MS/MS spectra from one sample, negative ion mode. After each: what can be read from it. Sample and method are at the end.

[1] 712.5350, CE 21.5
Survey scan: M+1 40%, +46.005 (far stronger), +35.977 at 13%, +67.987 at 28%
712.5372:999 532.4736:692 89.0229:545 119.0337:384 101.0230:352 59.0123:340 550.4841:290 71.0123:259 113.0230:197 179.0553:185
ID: Composition C40H74NO9-; not identified further. RT = 12.1 min

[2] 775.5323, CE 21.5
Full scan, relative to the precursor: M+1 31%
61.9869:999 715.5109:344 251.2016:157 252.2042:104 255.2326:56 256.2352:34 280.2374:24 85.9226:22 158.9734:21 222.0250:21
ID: Composition C41H77NO10P-; not identified further. The selected precursor is its M+1 isotope peak. RT = 12.1 min

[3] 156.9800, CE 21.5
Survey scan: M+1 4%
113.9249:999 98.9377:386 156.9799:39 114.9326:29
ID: Likely inorganic or metal-containing ion. RT = 12.1 min

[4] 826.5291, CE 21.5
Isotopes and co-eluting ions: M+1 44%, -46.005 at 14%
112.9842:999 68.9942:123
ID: Best ion formula, uncertain: C42H75F3NO11-. This ion alone may not settle the call. RT = 12.1 min

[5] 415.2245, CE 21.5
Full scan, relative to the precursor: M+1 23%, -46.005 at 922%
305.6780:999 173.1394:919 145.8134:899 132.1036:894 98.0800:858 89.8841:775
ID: Best ion formula, uncertain: C23H31N2O5-. A better scan would help confirm this. Some main peaks are unassigned, so the spectrum may be mixed. RT = 12.1 min

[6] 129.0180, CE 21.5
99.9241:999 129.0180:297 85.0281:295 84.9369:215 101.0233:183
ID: Likely inorganic or metal-containing ion. The spectrum may be mixed. RT = 12.1 min

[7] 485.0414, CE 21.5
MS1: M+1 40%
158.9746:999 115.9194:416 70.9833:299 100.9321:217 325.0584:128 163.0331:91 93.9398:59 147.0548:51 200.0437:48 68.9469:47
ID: Likely inorganic or metal-containing ion. RT = 12.1 min

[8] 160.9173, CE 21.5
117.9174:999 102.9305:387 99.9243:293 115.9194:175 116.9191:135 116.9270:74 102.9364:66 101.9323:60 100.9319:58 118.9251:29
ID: Likely inorganic or metal-containing ion. The spectrum may be mixed. RT = 12.2 min

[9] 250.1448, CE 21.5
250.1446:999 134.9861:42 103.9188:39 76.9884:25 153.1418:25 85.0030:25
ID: Likely inorganic or metal-containing ion. A better scan would help confirm this. RT = 12.2 min

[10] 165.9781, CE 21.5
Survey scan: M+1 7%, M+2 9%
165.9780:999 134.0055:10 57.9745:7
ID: Likely inorganic or metal-containing ion. A better scan would help confirm this. RT = 12.2 min

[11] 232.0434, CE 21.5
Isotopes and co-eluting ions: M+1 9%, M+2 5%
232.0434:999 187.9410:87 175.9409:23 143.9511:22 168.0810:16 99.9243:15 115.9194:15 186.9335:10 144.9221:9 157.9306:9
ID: Likely inorganic or metal-containing ion. RT = 12.2 min

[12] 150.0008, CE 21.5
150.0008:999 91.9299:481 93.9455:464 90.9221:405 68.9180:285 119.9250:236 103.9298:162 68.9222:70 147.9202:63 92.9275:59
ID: Likely inorganic or metal-containing ion. The spectrum may be mixed. RT = 12.2 min

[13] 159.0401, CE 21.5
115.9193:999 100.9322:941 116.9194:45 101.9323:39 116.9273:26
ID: Likely inorganic or metal-containing ion. The spectrum may be mixed. RT = 12.2 min

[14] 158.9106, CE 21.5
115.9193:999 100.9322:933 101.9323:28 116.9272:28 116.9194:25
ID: Likely inorganic or metal-containing ion. The spectrum may be mixed. RT = 12.2 min

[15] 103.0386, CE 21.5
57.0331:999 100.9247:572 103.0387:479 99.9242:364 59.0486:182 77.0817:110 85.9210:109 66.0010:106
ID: Neutral losses: CH2O2 to 57.0331. The spectrum may be mixed. RT = 12.2 min

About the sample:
Source: Solanum lycopersicum
Acquired on: Thermo Q Exactive Plus Orbitrap
Study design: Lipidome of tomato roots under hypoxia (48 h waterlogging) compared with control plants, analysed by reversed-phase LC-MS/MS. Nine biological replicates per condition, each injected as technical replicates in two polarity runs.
Treatment: control (no waterlogging)
Extract: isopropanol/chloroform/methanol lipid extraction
Method: C30 reversed phase, negative mode
Strain: Moneymaker
Material: roots
Dataset: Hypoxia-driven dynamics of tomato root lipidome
